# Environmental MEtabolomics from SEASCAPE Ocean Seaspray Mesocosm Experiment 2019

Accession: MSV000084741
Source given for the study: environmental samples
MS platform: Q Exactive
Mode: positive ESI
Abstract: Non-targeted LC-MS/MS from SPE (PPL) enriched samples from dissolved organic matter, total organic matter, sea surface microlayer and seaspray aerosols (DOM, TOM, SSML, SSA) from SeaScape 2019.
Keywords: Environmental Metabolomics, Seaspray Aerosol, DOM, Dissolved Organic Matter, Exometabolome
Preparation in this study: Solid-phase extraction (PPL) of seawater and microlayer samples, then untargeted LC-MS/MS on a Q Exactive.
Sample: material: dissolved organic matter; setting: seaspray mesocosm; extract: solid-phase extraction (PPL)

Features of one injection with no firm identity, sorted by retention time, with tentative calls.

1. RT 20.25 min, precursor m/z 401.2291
401.228 [100] <C22H34NaO5+ precursor>
277.104 [7] <C13H18NaO5+ (loss of C9H16)>
259.167 [2]
163.195 [2]
157.100 [3] <C12H13+>
138.906 [2]
123.117 [2] <C9H15+>
121.101 [2] <C9H13+>
109.101 [2] <C8H13+>
107.085 [2] <C8H11+>
102.001 [2]
89.078 [2]
77.958 [2]
71.948 [2]
Result: Ion formula probably C22H34NaO5+.

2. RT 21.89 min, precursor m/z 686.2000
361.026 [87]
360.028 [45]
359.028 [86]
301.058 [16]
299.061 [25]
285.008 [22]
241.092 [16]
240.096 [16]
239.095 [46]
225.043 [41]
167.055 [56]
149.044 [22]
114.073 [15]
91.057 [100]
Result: Fragments with one fitting formula: 149.044 C5H9O5+. Formula: undetermined. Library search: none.

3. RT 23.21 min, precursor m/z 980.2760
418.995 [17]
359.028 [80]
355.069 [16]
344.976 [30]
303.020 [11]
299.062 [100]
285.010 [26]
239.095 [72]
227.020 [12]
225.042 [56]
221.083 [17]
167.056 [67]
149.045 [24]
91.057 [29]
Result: Reads as siloxane background ion.
